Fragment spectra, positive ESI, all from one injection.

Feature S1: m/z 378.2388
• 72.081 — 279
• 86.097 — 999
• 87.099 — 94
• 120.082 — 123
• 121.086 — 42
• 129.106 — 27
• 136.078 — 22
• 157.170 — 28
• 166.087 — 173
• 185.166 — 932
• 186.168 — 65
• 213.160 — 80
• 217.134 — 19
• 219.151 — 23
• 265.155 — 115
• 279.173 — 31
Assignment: [M+H]+ of C20H31N3O4; a weak lead is Val-Ile-Phe, CCC(C)C(NC(=O)C(N)C(C)C)C(=O)NC(Cc1ccccc1)C(=O)O or something close to it. Class: Polypeptides. A better scan would help confirm this. Retention time: 3.3 min.
Peak assignments: 72.081 = C4H10N+; 86.097 = C5H12N+; 120.082 = C8H10N+; 166.087 = C9H12NO2+; 185.166 = C10H21N2O+ (loss of C10H11NO3); 213.160 = C11H21N2O2+ (loss of C9H11NO2); 265.155 = C14H21N2O3+ (loss of C6H11NO)
Ranked candidates for C20H31N3O4 [M+H]+: Val-Leu-Phe, CC(C)CC(NC(=O)C(N)C(C)C)C(=O)NC(Cc1ccccc1)C(=O)O (0.17); Val-Ile-Phe, CCC(C)C(NC(=O)C(N)C(C)C)C(=O)NC(Cc1ccccc1)C(=O)O (0.07); something else (0.76)

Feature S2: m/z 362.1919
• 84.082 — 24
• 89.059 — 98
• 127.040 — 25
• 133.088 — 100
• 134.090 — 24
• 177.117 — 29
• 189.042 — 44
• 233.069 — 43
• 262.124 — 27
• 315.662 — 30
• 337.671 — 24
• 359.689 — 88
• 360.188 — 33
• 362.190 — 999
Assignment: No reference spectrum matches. No confident formula. Small ions: 89.059 C4H9O2+, 84.082 C5H10N+. Commonly read as 89.059 (polyethylene glycol unit), 84.082 (lysine or pipecolate immonium), though other structures fit. Retention time: 3.5 min.

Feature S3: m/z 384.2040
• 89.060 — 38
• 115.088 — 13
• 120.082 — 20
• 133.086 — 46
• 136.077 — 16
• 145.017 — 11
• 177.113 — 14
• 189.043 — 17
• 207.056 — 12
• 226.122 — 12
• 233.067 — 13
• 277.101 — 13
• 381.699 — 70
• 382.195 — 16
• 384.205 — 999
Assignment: Tentative composition C23H27N3NaO+. A better scan would help confirm this. Retention time: 3.6 min.
Peak assignments: 115.088 = C5H11N2O+; 120.082 = C8H10N+; 136.077 = C8H10NO+; 189.043 = C11H6N2Na+ (loss of C12H21NO); 384.205 = precursor

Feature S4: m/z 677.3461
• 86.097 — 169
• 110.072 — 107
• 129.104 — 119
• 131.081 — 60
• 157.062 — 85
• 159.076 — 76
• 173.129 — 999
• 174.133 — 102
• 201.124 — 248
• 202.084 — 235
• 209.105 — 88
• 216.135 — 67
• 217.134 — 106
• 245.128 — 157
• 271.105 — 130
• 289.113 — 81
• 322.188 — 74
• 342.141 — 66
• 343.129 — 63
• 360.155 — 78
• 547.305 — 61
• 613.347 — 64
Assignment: Tentative composition C27H49N8O12+. Retention time: 3.6 min.
Peak assignments: 86.097 = C5H12N+; 110.072 = C5H8N3+; 129.104 = C6H13N2O+; 131.081 = C5H11N2O2+; 157.062 = C6H9N2O3+; 173.129 = C8H17N2O2+; 201.124 = C9H17N2O3+; 216.135 = C9H18N3O3+; 217.134 = C13H17N2O+

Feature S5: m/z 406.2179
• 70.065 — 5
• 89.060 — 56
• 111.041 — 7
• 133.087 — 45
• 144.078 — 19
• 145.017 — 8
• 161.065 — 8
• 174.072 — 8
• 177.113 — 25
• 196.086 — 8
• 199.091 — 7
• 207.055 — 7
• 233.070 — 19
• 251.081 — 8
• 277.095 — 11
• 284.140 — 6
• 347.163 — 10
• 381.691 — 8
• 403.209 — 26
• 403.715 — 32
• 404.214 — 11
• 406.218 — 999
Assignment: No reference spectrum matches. No confident formula. Small ions: 89.060 C4H9O2+, 70.065 C4H8N+. Commonly read as 89.060 (polyethylene glycol unit), though other structures fit. Retention time: 3.6 min.

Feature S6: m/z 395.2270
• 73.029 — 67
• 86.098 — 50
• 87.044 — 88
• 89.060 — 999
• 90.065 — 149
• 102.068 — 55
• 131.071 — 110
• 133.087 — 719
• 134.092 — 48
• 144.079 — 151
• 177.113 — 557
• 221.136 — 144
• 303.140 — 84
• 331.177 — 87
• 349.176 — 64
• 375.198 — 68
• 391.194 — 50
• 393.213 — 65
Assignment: Probably not a sample metabolite as such: magnesium adduct ion, MgC18H33N3O5+. Retention time: 3.6 min.

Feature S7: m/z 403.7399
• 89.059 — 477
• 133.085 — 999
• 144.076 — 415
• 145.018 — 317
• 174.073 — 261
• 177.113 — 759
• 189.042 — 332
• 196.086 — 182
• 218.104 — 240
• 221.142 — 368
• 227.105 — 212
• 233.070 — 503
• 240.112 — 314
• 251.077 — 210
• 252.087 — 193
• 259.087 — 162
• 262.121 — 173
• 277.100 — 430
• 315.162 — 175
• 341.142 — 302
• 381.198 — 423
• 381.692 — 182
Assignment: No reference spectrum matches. No confident formula. Small ions: 144.076 C5H10N3O2+, 89.059 C4H9O2+. Commonly read as 89.059 (polyethylene glycol unit), though other structures fit. Retention time: 3.6 min.

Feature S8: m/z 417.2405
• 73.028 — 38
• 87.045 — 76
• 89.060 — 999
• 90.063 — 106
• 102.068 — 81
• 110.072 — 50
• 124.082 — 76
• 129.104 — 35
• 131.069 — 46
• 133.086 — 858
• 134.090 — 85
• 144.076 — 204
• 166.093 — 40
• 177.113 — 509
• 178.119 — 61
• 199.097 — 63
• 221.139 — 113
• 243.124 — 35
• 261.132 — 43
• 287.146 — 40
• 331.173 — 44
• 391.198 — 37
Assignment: Probably not a sample metabolite as such: magnesium adduct ion, MgC13H37N4O9+. Retention time: 3.7 min.

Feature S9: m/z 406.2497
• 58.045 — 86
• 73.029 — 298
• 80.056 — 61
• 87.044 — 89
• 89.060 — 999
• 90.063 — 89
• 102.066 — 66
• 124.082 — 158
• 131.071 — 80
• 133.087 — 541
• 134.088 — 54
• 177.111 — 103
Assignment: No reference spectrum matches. No confident formula. Small ions: 102.066 C3H8N3O+, 89.060 C4H9O2+, 87.044 C4H7O2+, 73.029 C3H5O2+. Commonly read as 89.060 (polyethylene glycol unit), though other structures fit. Retention time: 3.7 min.

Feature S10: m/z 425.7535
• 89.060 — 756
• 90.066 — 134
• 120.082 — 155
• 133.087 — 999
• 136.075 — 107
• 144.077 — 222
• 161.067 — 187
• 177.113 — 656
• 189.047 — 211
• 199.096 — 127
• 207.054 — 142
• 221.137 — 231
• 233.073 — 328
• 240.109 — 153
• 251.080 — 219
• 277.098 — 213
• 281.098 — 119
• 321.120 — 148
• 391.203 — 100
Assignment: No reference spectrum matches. No confident formula. Small ions: 120.082 C8H10N+, 89.060 C4H9O2+. Commonly read as 120.082 (phenylalanine immonium), 89.060 (polyethylene glycol unit), though other structures fit. Retention time: 3.7 min.

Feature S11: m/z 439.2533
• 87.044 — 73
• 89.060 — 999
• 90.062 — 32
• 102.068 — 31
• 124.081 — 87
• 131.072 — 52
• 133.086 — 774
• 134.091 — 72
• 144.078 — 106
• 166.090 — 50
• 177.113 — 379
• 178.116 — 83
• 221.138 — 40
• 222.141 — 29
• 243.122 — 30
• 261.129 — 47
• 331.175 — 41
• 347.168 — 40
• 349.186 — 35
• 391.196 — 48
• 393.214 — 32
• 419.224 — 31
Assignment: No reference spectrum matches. No confident formula. Small ions: 89.060 C4H9O2+, 87.044 C4H7O2+. Commonly read as 89.060 (polyethylene glycol unit), though other structures fit. Retention time: 3.8 min.

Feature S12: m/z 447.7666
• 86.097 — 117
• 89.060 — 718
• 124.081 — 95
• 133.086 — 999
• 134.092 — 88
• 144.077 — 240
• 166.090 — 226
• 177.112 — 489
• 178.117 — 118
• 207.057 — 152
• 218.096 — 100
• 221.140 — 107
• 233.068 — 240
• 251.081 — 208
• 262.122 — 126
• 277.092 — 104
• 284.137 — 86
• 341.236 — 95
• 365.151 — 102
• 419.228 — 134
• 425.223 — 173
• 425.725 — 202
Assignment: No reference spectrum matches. No confident formula. Small ions: 89.060 C4H9O2+, 86.097 C5H12N+. Commonly read as 89.060 (polyethylene glycol unit), though other structures fit. Retention time: 3.8 min.

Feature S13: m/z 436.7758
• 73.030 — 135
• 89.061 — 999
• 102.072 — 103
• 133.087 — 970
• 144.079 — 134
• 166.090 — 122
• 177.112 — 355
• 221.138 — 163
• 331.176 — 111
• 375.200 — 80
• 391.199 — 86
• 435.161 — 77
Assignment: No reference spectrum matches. No confident formula. Small ions: 89.061 C4H9O2+, 73.030 C3H5O2+. Commonly read as 89.061 (polyethylene glycol unit), though other structures fit. Retention time: 3.8 min.

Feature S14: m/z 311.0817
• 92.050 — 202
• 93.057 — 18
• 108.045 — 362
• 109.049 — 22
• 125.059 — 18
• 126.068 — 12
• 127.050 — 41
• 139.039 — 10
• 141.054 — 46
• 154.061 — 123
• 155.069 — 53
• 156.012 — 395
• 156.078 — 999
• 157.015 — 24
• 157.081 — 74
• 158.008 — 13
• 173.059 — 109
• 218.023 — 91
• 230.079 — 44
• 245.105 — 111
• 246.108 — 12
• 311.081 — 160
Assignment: Likely Sulfadimethoxine, COc1cc(NS(=O)(=O)c2ccc(N)cc2)nc(OC)n1 (C12H14N4O4S, [M+H]+). Class: Benzene and substituted derivatives. Retention time: 3.8 min.
Peak assignments: 92.050 = C6H6N+; 108.045 = C6H6NO+; 127.050 = C5H7N2O2+ (loss of C7H8N2O2S); 154.061 = C6H8N3O2+ (loss of C6H7NO2S); 156.012 = C6H6NO2S+ (loss of C6H9N3O2); 156.078 = C6H10N3O2+ (loss of C6H5NO2S); 218.023 = C6H8N3O4S+ (loss of C6H7N); 245.105 = C12H13N4O2+ (loss of H2O2S); 311.081 = precursor
Ranked candidates for C12H14N4O4S [M+H]+: Sulfadimethoxine, COc1cc(NS(=O)(=O)c2ccc(N)cc2)nc(OC)n1 (0.79); sulphamoprine, COc1cc(OC)nc(NS(=O)(=O)c2ccc(N)cc2)n1 (0.09); Sulfadoxine, COc1ncnc(NS(=O)(=O)c2ccc(N)cc2)c1OC (0.05); something else (0.07)

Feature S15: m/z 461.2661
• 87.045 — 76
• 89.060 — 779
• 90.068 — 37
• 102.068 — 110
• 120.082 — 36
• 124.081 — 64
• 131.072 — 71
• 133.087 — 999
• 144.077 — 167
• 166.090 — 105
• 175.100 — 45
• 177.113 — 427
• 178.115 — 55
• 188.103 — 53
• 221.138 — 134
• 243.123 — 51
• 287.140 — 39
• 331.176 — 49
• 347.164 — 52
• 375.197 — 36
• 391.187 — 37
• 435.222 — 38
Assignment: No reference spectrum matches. No confident formula. Small ions: 89.060 C4H9O2+, 87.045 C4H7O2+. Commonly read as 89.060 (polyethylene glycol unit), though other structures fit. Retention time: 3.8 min.

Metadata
Source: Homo sapiens
Acquired on: maXis
Preparation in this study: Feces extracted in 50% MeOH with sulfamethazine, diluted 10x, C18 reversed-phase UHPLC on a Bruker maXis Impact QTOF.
This injection: extract: 50% methanol; material: feces; method: C18 RP-UHPLC, Bruker maXis Impact; treatment: no buffer; clinical group: HIV infection with opioid and methamphetamine addiction
Project: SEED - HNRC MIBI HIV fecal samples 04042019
